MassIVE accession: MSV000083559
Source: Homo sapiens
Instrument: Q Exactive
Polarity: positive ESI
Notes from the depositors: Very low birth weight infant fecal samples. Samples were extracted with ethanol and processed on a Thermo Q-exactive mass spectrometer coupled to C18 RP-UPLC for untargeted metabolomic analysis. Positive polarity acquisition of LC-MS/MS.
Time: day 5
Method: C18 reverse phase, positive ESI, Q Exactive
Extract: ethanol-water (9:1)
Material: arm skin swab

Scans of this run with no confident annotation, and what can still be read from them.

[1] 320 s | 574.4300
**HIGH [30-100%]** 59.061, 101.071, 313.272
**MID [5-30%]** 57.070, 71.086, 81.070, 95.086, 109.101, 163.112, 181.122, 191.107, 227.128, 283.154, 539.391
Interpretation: Ion formula C31H60NO8+; adduct and structure open. This scan alone may not settle the call.
Fragment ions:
  57.070 = C4H9+
  71.086 = C5H11+
  81.070 = C6H9+
  95.086 = C7H11+
  109.101 = C8H13+
  163.112 = C11H15O+
  181.122 = C11H17O2+
  191.107 = C12H15O2+
  227.128 = C12H19O4+
  283.154 = C15H23O5+
  313.272 = C19H37O3+
  539.391 = C31H55O7+ (loss of H2O + NH3)

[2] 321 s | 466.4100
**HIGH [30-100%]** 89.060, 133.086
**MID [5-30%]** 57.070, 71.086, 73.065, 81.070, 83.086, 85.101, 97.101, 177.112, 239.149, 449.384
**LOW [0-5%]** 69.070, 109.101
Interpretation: Tentatively CCCCCCCCCCCCCCCOCCOCCOCCOCCOCCO or a related isomer (C25H52O6, [M+NH4]+). Likely class: Organooxygen compounds.
Fragment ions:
  57.070 = C4H9+
  69.070 = C5H9+
  71.086 = C5H11+
  73.065 = C4H9O+
  81.070 = C6H9+
  83.086 = C6H11+
  85.101 = C6H13+
  97.101 = C7H13+
  109.101 = C8H13+
  239.149 = C10H23O6+
  449.384 = C25H53O6+ (loss of NH3)
Candidates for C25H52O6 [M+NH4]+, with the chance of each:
  CCCCCCCCCCCCCCCOCCOCCOCCOCCOCCO: 0.54
  something else: 0.46

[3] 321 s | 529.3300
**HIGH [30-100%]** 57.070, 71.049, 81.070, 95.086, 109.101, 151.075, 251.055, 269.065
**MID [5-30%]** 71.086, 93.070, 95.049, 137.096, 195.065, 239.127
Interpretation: Low-mass fragments fit 109.101 C8H13+, 95.086 C7H11+, 93.070 C7H9+, 81.070 C6H9+, 71.086 C5H11+, 71.049 C4H7O+, 57.070 C4H9+. Formula candidates: C28H50O7P+ (score 0.23, explains 100%). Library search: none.

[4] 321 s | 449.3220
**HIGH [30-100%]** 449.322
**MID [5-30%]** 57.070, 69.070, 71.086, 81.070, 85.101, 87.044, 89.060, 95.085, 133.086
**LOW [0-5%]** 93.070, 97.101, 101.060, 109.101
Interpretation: Ion C25H46NaO5+, likely [M+Na]+ of C25H46O5; structure open.
Fragment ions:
  57.070 = C4H9+
  69.070 = C5H9+
  71.086 = C5H11+
  81.070 = C6H9+
  85.101 = C6H13+
  87.044 = C4H7O2+
  93.070 = C7H9+
  95.085 = C7H11+
  97.101 = C7H13+
  101.060 = C5H9O2+
  109.101 = C8H13+
  449.322 = precursor

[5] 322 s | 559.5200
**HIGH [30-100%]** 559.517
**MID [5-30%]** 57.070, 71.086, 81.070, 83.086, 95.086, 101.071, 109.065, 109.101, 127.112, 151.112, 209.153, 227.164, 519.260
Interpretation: Best ion formula, uncertain: C34H68N2NaO2+. Another ion of the same compound would help confirm this.
Fragment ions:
  57.070 = C4H9+
  71.086 = C5H11+
  81.070 = C6H9+
  83.086 = C6H11+
  95.086 = C7H11+
  101.071 = C4H9N2O+
  109.065 = C7H9O+
  109.101 = C8H13+
  127.112 = C8H15O+
  151.112 = C10H15O+
  209.153 = C13H21O2+
  559.517 = precursor

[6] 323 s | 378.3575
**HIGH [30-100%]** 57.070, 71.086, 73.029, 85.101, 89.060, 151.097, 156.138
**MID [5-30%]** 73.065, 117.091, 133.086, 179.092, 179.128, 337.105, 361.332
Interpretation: Ion formula C21H48NO4+; adduct and structure open. Likely class: Organooxygen compounds. This scan alone may not settle the call.
Fragment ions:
  57.070 = C4H9+
  71.086 = C5H11+
  73.029 = C3H5O2+
  73.065 = C4H9O+
  85.101 = C6H13+
  117.091 = C6H13O2+
  151.097 = C6H15O4+
  156.138 = C9H18NO+
  179.128 = C8H19O4+
  361.332 = C21H45O4+ (loss of NH3)

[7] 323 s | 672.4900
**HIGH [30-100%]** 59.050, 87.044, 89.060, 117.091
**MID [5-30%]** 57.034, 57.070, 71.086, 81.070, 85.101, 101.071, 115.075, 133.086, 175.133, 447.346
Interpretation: Ion C33H70NO12+, likely [M+NH4]+ of C33H66O12; structure open.
Fragment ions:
  57.034 = C3H5O+
  57.070 = C4H9+
  59.050 = C3H7O+
  71.086 = C5H11+
  81.070 = C6H9+
  85.101 = C6H13+
  87.044 = C4H7O2+
  89.060 = C4H9O2+
  115.075 = C6H11O2+
  117.091 = C6H13O2+
  133.086 = C6H13O3+
  175.133 = C9H19O3+
Candidates, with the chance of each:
  CC(O)COC(C)COC(C)COC(C)COC(C)COC(C)COC(C)COC(C)COC(C)COC(C)COCC1CO1 as [M+NH4]+ (in silico): 0.11
  CC(O)COC(C)COC(C)COCCN(CCOCC(C)OCC(C)OCC(C)O)CCOC(C)COC(C)COC(C)CO as [M+H]+: 0.04
  something else: 0.85

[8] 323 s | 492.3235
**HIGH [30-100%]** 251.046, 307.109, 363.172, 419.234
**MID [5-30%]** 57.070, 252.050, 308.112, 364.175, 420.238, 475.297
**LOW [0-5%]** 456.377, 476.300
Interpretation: Tentatively bis(2,4-ditert-butylphenyl) hydrogen phosphate, CC(C)(C)c1ccc(OP(=O)(O)Oc2ccc(C(C)(C)C)cc2C(C)(C)C)c(C(C)(C)C)c1 (C28H43O4P, [M+NH4]+). Likely class: Organic phosphoric acids and derivatives.
Fragment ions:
  57.070 = C4H9+
  251.046 = C12H12O4P+
  307.109 = C16H20O4P+
  363.172 = C20H28O4P+
  419.234 = C24H36O4P+ (loss of C4H11N)
  475.297 = C28H44O4P+ (loss of NH3)
Candidates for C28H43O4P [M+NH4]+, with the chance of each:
  bis(2,4-ditert-butylphenyl) hydrogen phosphate, CC(C)(C)c1ccc(OP(=O)(O)Oc2ccc(C(C)(C)C)cc2C(C)(C)C)c(C(C)(C)C)c1: 0.64
  bis(2,6-ditert-butylphenyl) hydrogen phosphate, CC(C)(C)c1cccc(C(C)(C)C)c1OP(=O)(O)Oc1c(C(C)(C)C)cccc1C(C)(C)C: 0.04
  bis(3,5-ditert-butylphenyl) hydrogen phosphate, CC(C)(C)c1cc(OP(=O)(O)Oc2cc(C(C)(C)C)cc(C(C)(C)C)c2)cc(C(C)(C)C)c1: 0.03
  something else: 0.29

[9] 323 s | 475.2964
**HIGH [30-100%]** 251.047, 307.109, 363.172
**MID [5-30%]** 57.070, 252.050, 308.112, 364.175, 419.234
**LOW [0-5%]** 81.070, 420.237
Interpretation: Ion C28H44O4P+, likely [M+H]+ of C28H43O4P; structure open. Likely class: Organic phosphoric acids and derivatives.
Fragment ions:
  57.070 = C4H9+
  251.047 = C12H12O4P+
  307.109 = C16H20O4P+
  363.172 = C20H28O4P+
  419.234 = C24H36O4P+ (loss of C4H8)
Candidates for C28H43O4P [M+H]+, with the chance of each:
  bis(2,4-ditert-butylphenyl) hydrogen phosphate, CC(C)(C)c1ccc(OP(=O)(O)Oc2ccc(C(C)(C)C)cc2C(C)(C)C)c(C(C)(C)C)c1: 0.30
  bis(2,6-ditert-butylphenyl) hydrogen phosphate, CC(C)(C)c1cccc(C(C)(C)C)c1OP(=O)(O)Oc1c(C(C)(C)C)cccc1C(C)(C)C: 0.07
  CC(C)(C)CC(C)(C)c1ccc(OP(=O)(O)Oc2ccc(C(C)(C)CC(C)(C)C)cc2)cc1: 0.04
  bis(3,5-ditert-butylphenyl) hydrogen phosphate, CC(C)(C)c1cc(OP(=O)(O)Oc2cc(C(C)(C)C)cc(C(C)(C)C)c2)cc(C(C)(C)C)c1: 0.03
  something else: 0.56

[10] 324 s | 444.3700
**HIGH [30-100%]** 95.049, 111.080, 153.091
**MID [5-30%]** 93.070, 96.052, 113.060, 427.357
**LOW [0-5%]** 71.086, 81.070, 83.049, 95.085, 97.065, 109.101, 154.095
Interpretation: Best ion formula, uncertain: C25H50NO5+.
Fragment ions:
  93.070 = C7H9+
  95.049 = C6H7O+
  111.080 = C7H11O+
  113.060 = C6H9O2+
  153.091 = C9H13O2+

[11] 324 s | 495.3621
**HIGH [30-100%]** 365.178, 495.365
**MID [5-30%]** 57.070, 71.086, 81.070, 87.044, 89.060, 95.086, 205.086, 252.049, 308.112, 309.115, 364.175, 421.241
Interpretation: Best ion formula, uncertain: C27H52NaO6+. Another ion of the same compound would help confirm this.
Fragment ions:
  57.070 = C4H9+
  71.086 = C5H11+
  81.070 = C6H9+
  87.044 = C4H7O2+
  95.086 = C7H11+
  495.365 = precursor

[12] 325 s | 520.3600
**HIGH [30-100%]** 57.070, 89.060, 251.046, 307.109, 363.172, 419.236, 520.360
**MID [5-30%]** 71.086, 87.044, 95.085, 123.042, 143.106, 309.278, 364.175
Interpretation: Low-mass fragments fit 95.085 C7H11+, 89.060 C4H9O2+, 87.044 C4H7O2+, 71.086 C5H11+, 57.070 C4H9+. Often a marker: 89.060 (polyethylene glycol unit); isomers are possible. Formula: undetermined. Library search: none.

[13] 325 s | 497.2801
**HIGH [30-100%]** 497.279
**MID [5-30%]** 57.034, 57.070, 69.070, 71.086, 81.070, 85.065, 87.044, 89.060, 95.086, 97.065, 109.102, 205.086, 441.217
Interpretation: Ion C28H43NaO4P+, likely [M+Na]+ of C28H43O4P; structure open. Another ion of the same compound would help confirm this.
Fragment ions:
  57.034 = C3H5O+
  57.070 = C4H9+
  69.070 = C5H9+
  71.086 = C5H11+
  81.070 = C6H9+
  85.065 = C5H9O+
  95.086 = C7H11+
  97.065 = C6H9O+
  109.102 = C8H13+
  441.217 = C24H35NaO4P+ (loss of C4H8)
  497.279 = precursor

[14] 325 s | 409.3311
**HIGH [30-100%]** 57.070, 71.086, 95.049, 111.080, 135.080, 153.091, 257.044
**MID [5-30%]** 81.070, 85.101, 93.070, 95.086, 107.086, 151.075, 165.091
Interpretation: Ion formula C25H45O4+; adduct and structure open. This scan alone may not settle the call.
Fragment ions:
  57.070 = C4H9+
  71.086 = C5H11+
  81.070 = C6H9+
  85.101 = C6H13+
  93.070 = C7H9+
  95.049 = C6H7O+
  95.086 = C7H11+
  107.086 = C8H11+
  111.080 = C7H11O+
  135.080 = C9H11O+
  151.075 = C9H11O2+
  153.091 = C9H13O2+
  165.091 = C10H13O2+

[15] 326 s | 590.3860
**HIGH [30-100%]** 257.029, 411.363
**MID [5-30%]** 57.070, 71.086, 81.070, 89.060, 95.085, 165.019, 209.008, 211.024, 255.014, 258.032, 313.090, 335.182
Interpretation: Low-mass fragments fit 95.085 C7H11+, 89.060 C4H9O2+, 81.070 C6H9+, 71.086 C5H11+, 57.070 C4H9+. Often a marker: 89.060 (polyethylene glycol unit); isomers are possible. Formula: undetermined. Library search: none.

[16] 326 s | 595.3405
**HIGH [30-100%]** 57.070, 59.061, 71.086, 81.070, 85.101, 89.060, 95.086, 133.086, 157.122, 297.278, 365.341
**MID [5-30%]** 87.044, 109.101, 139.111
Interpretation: Low-mass fragments fit 109.101 C8H13+, 95.086 C7H11+, 89.060 C4H9O2+, 87.044 C4H7O2+, 85.101 C6H13+, 81.070 C6H9+, 71.086 C5H11+, 59.061 C2H7N2+, 57.070 C4H9+. Often a marker: 89.060 (polyethylene glycol unit); isomers are possible. Formula: undetermined. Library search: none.

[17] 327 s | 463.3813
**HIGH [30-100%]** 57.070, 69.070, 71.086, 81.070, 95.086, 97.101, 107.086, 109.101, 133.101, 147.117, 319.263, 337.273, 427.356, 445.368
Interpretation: Ion C29H51O4+, likely [M+H]+ of C29H50O4; structure open. This scan alone may not settle the call.
Fragment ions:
  57.070 = C4H9+
  69.070 = C5H9+
  71.086 = C5H11+
  81.070 = C6H9+
  95.086 = C7H11+
  97.101 = C7H13+
  107.086 = C8H11+
  109.101 = C8H13+
  133.101 = C10H13+
  147.117 = C11H15+
  319.263 = C21H35O2+
  337.273 = C21H37O3+
  427.356 = C29H47O2+ (loss of 2 H2O)
  445.368 = C29H49O3+ (loss of H2O)
Candidates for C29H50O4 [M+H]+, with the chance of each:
  CCC(CCC(C)C1CCC2C3COC(=O)C4CC(O)C(O)CC4(C)C3CCC12C)C(C)C: 0.17
  5alpha,6beta-dihydroxycholestan-3beta-yl acetate, CC(=O)OC1CCC2(C)C3CCC4(C)C(C(C)CCCC(C)C)CCC4C3CC(O)C2(O)C1: 0.11
  CC(=O)C12OC(C)(CCCC(C)CCCC(C)CCCC(C)C)CCC1(O)C(=O)C(C)=C2C: 0.04
  COC(=O)CC1CCC2C(CCC3(C)C(C(C)CCCC(C)C)CCC23)C1(C)CC(=O)OC: 0.04
  CC(=O)OC1CC2C3CCC(C(C)CCCC(C)C)C3(C)CCC2C2(C)CCC(O)CC12O: 0.03
  something else: 0.61

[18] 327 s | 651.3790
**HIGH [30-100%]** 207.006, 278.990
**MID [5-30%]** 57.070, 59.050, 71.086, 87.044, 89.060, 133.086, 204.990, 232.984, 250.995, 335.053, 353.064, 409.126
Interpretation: Low-mass fragments fit 89.060 C4H9O2+, 87.044 C4H7O2+, 71.086 C5H11+, 59.050 C3H7O+, 57.070 C4H9+. Often a marker: 89.060 (polyethylene glycol unit); isomers are possible. Formula: undetermined. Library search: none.

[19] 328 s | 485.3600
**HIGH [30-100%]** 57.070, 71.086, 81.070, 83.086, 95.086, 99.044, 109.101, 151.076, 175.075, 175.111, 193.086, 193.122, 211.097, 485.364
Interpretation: Best ion formula, uncertain: C31H49O4+. This scan alone may not settle the call.
Fragment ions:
  57.070 = C4H9+
  71.086 = C5H11+
  81.070 = C6H9+
  83.086 = C6H11+
  95.086 = C7H11+
  99.044 = C5H7O2+
  109.101 = C8H13+
  151.076 = C9H11O2+
  175.075 = C11H11O2+
  175.111 = C12H15O+
  193.086 = C11H13O3+
  193.122 = C12H17O2+
  211.097 = C11H15O4+
  485.364 = precursor

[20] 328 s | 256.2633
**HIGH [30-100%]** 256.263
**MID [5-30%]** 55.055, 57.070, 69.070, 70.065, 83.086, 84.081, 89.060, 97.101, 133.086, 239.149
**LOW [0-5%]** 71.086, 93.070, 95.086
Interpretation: Ion C16H34NO+, likely [M+H]+ of C16H33NO; structure open.
Fragment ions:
  55.055 = C4H7+
  57.070 = C4H9+
  69.070 = C5H9+
  70.065 = C4H8N+
  71.086 = C5H11+
  83.086 = C6H11+
  84.081 = C5H10N+
  93.070 = C7H9+
  95.086 = C7H11+
  97.101 = C7H13+
  256.263 = precursor

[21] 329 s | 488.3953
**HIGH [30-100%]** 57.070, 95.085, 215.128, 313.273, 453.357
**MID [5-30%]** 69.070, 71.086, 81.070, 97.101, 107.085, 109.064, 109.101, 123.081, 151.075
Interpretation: Best ion formula, uncertain: C27H54NO6+.
Fragment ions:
  57.070 = C4H9+
  69.070 = C5H9+
  71.086 = C5H11+
  81.070 = C6H9+
  95.085 = C7H11+
  97.101 = C7H13+
  107.085 = C8H11+
  109.064 = C7H9O+
  109.101 = C8H13+
  151.075 = C9H11O2+
  215.128 = C11H19O4+
  313.273 = C19H37O3+
  453.357 = C27H49O5+ (loss of H2O + NH3)

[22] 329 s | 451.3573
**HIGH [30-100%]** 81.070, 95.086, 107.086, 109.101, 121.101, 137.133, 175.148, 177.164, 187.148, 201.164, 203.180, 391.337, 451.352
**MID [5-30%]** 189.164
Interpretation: [M+H-H2O]+ of C31H48O3, probably methyl betulonate, C=C(C)C1CCC2(C(=O)OC)CCC3(C)C(CCC4C5(C)CCC(=O)C(C)(C)C5CCC43C)C12. Likely class: Prenol lipids.
Fragment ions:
  81.070 = C6H9+
  95.086 = C7H11+
  107.086 = C8H11+
  109.101 = C8H13+
  137.133 = C10H17+
  175.148 = C13H19+
  177.164 = C13H21+
  187.148 = C14H19+
  189.164 = C14H21+
  201.164 = C15H21+
  203.180 = C15H23+
  391.337 = C29H43+ (loss of C2H4O2)
  451.352 = precursor
Candidates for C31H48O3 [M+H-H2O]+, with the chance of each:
  methyl betulonate, C=C(C)C1CCC2(C(=O)OC)CCC3(C)C(CCC4C5(C)CCC(=O)C(C)(C)C5CCC43C)C12: 0.73
  something else: 0.27

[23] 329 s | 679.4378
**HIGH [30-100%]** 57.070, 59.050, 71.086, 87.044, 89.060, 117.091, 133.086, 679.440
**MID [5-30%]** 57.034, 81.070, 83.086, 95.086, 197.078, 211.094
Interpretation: Best ion formula, uncertain: C36H64NaO10+.
Fragment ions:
  57.034 = C3H5O+
  57.070 = C4H9+
  59.050 = C3H7O+
  71.086 = C5H11+
  81.070 = C6H9+
  83.086 = C6H11+
  87.044 = C4H7O2+
  95.086 = C7H11+
  117.091 = C6H13O2+
  197.078 = C8H14NaO4+
  211.094 = C9H16NaO4+
  679.440 = precursor

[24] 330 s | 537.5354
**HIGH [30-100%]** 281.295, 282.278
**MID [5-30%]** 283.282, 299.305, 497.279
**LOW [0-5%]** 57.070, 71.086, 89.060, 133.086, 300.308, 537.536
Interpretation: Tentatively N-[2-(hexadecanoylamino)ethyl]hexadecanamide, CCCCCCCCCCCCCCCC(=O)NCCNC(=O)CCCCCCCCCCCCCCC or a related isomer (C34H68N2O2, [M+H]+). Likely class: Fatty Acyls.
Fragment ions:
  281.295 = C18H37N2+
  282.278 = C18H36NO+
  299.305 = C18H39N2O+
  537.536 = precursor
Candidates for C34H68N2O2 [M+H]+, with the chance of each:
  N-[2-(hexadecanoylamino)ethyl]hexadecanamide, CCCCCCCCCCCCCCCC(=O)NCCNC(=O)CCCCCCCCCCCCCCC: 0.68
  something else: 0.32

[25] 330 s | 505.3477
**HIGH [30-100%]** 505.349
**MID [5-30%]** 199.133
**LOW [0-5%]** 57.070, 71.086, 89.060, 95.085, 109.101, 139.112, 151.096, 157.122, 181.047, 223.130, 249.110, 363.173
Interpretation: Best ion formula, uncertain: C28H50NaO6+. Another ion of the same compound would help confirm this.
Fragment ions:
  57.070 = C4H9+
  71.086 = C5H11+
  95.085 = C7H11+
  109.101 = C8H13+
  139.112 = C9H15O+
  151.096 = C6H15O4+
  157.122 = C9H17O2+
  181.047 = C7H10NaO4+
  199.133 = C11H19O3+
  223.130 = C11H20NaO3+
  249.110 = C12H18NaO4+
  505.349 = precursor

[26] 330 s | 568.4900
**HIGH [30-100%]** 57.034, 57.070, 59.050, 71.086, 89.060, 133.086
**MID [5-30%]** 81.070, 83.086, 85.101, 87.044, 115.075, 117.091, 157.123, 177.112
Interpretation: Low-mass fragments fit 157.123 C9H17O2+, 89.060 C4H9O2+, 87.044 C4H7O2+, 85.101 C6H13+, 83.086 C6H11+, 81.070 C6H9+, 71.086 C5H11+, 59.050 C3H7O+, 57.070 C4H9+, 57.034 C3H5O+. Often a marker: 89.060 (polyethylene glycol unit); isomers are possible. Formula: undetermined. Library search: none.

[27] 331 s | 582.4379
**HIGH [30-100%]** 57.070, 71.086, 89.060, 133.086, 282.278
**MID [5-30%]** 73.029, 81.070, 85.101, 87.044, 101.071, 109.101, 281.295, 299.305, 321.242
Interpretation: Best ion formula, uncertain: C33H60NO7+. Another ion of the same compound would help confirm this.
Fragment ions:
  57.070 = C4H9+
  71.086 = C5H11+
  73.029 = C3H5O2+
  81.070 = C6H9+
  85.101 = C6H13+
  87.044 = C4H7O2+
  109.101 = C8H13+
  282.278 = C18H36NO+
  321.242 = C20H33O3+

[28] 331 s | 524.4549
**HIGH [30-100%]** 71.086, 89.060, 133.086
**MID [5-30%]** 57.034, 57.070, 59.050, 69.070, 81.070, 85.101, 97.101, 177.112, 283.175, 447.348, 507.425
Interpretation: Ion C28H62NO7+, likely [M+NH4]+ of C28H58O7; structure open.
Fragment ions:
  57.034 = C3H5O+
  57.070 = C4H9+
  59.050 = C3H7O+
  69.070 = C5H9+
  71.086 = C5H11+
  81.070 = C6H9+
  85.101 = C6H13+
  97.101 = C7H13+
  283.175 = C12H27O7+
  507.425 = C28H59O7+ (loss of NH3)
Candidates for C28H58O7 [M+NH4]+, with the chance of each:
  CCCCCCCCCCCCCCCCOCCOCCOCCOCCOCCOCCO: 0.20
  CCCCCCCCCCCCCCCCOCC(COCCOCCOCCOCCO)OC (in silico): 0.04
  something else: 0.76

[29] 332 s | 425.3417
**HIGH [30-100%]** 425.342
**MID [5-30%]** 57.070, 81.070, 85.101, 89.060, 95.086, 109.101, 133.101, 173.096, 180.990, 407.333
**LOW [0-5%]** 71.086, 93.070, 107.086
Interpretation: Best ion formula, uncertain: C29H45O2+.
Fragment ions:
  57.070 = C4H9+
  71.086 = C5H11+
  81.070 = C6H9+
  85.101 = C6H13+
  93.070 = C7H9+
  95.086 = C7H11+
  107.086 = C8H11+
  109.101 = C8H13+
  133.101 = C10H13+
  173.096 = C12H13O+
  407.333 = C29H43O+ (loss of H2O)
  425.342 = precursor
